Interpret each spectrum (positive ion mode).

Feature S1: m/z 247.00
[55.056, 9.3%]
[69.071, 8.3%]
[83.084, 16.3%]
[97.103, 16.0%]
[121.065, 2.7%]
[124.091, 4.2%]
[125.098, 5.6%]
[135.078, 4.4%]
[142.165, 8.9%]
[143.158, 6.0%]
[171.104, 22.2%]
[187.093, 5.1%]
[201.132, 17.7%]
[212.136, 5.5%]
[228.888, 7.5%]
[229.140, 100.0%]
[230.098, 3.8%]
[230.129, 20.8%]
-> Reads as inorganic or metal-containing ion. This scan alone may not settle the call. Retention 11.1 min.

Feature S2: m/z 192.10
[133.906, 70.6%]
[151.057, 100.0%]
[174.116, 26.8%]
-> Reads as inorganic or metal-containing ion. This scan alone may not settle the call. Retention 10.9 min.

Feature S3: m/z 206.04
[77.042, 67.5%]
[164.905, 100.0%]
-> Reads as inorganic or metal-containing ion. This scan alone may not settle the call. Retention 11.3 min.

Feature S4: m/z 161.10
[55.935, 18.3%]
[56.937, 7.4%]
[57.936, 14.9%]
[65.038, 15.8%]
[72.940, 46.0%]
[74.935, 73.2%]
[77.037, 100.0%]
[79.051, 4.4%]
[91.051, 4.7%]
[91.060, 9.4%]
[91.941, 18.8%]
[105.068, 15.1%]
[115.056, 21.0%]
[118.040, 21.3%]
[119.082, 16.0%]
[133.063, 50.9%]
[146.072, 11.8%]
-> Reads as inorganic or metal-containing ion. This scan alone may not settle the call. Retention 11.2 min.

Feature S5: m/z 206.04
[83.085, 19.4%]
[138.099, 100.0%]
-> Reads as inorganic or metal-containing ion. This scan alone may not settle the call. Retention 11.2 min.

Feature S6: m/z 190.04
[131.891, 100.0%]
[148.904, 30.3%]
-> Reads as inorganic or metal-containing ion. This scan alone may not settle the call. Retention 10.9 min.

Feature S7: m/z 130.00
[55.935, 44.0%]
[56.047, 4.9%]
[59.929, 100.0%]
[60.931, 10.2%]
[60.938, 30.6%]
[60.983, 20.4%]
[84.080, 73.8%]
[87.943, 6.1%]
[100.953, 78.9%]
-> Reads as inorganic or metal-containing ion. Retention 11.3 min.

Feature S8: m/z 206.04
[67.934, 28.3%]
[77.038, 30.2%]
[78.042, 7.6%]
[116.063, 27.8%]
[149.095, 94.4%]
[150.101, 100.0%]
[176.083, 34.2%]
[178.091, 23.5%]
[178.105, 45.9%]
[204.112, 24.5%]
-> Reads as inorganic or metal-containing ion. This scan alone may not settle the call. Retention 11.4 min.

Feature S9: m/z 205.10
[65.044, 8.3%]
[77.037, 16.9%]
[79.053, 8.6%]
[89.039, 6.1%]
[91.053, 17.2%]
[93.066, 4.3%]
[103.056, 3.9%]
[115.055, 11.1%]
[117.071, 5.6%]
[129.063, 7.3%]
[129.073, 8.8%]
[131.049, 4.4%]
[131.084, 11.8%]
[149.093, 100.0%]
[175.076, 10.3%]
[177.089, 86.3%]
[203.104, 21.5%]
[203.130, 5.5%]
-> Reads as inorganic or metal-containing ion. This scan alone may not settle the call. Retention 11.4 min.

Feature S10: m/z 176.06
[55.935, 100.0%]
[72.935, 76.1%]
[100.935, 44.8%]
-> Reads as inorganic or metal-containing ion. This scan alone may not settle the call. Retention 10.9 min.

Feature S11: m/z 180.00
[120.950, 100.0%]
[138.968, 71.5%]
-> Reads as inorganic or metal-containing ion. This scan alone may not settle the call. Retention 11.4 min.

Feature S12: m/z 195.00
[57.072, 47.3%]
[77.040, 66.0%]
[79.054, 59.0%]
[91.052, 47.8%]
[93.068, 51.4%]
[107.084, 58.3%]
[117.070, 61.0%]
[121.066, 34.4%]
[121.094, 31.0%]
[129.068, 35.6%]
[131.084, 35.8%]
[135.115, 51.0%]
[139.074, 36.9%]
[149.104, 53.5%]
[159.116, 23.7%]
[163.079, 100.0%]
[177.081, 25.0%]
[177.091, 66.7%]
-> Formula: undetermined. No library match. Retention 11.0 min.

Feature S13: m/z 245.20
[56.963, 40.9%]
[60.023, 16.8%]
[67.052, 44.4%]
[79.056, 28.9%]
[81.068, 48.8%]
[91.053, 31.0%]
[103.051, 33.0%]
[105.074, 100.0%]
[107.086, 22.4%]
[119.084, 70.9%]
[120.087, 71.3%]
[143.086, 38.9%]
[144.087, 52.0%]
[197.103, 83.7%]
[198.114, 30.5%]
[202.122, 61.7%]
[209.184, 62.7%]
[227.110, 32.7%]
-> Reads as inorganic or metal-containing ion. This scan alone may not settle the call. Retention 11.4 min.

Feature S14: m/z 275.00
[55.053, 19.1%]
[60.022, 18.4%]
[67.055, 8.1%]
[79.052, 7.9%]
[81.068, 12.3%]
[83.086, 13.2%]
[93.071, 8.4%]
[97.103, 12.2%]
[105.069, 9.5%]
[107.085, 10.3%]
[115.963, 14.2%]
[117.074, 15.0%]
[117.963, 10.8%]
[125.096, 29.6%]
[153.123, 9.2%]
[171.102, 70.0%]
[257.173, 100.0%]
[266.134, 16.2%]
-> Formula: undetermined. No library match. Retention 11.4 min.

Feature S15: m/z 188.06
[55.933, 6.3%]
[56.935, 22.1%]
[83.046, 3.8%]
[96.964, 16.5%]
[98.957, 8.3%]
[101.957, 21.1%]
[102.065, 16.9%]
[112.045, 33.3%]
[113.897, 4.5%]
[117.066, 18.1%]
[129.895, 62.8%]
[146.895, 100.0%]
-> Reads as inorganic or metal-containing ion. Retention 11.1 min.

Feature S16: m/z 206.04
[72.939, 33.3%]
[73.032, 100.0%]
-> Reads as inorganic or metal-containing ion. This scan alone may not settle the call. Retention 11.3 min.

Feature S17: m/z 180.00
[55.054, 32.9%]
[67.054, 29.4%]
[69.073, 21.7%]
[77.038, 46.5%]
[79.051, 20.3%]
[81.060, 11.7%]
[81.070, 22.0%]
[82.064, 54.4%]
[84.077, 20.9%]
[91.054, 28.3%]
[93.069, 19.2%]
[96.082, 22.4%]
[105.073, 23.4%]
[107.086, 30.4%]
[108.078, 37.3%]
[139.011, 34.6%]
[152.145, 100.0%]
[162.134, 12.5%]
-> Reads as inorganic or metal-containing ion. This scan alone may not settle the call. Retention 10.9 min.

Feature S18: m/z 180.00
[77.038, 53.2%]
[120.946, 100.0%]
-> Reads as inorganic or metal-containing ion. This scan alone may not settle the call. Retention 11.2 min.

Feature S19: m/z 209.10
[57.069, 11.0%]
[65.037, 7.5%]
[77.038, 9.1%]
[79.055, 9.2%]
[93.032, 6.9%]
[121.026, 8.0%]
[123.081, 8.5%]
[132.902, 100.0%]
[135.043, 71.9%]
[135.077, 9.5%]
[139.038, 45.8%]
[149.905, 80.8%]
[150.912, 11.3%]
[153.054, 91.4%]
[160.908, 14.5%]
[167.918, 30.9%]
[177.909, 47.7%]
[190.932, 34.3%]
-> Reads as inorganic or metal-containing ion. This scan alone may not settle the call. Retention 11.1 min.

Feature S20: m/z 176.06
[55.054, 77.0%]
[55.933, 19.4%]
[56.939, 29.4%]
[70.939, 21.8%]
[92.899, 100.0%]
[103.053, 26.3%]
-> Reads as inorganic or metal-containing ion. This scan alone may not settle the call. Retention 11.1 min.

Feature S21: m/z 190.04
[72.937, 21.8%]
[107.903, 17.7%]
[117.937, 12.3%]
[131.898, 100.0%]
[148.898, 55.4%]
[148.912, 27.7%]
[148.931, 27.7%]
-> Reads as inorganic or metal-containing ion. Retention 11.3 min.

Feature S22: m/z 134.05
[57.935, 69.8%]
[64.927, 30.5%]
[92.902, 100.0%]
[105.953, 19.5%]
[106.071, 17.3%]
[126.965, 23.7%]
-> Reads as inorganic or metal-containing ion. Retention 10.9 min.

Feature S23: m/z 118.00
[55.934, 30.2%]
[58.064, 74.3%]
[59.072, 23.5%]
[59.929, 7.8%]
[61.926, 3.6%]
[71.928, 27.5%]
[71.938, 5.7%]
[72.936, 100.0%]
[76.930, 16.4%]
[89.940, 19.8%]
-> Reads as inorganic or metal-containing ion. Retention 11.2 min.

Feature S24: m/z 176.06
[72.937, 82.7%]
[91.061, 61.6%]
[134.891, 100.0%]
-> Reads as inorganic or metal-containing ion. This scan alone may not settle the call. Retention 11.4 min.

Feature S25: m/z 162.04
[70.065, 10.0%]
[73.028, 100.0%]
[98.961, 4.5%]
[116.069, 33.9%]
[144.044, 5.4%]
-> By mass alone: 73.028 C3H5O2+. Formula: undetermined. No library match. Retention 11.0 min.

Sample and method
Organism: Mus musculus
Mass spectrometer: ABI Sciex 5600 TripleTOF
This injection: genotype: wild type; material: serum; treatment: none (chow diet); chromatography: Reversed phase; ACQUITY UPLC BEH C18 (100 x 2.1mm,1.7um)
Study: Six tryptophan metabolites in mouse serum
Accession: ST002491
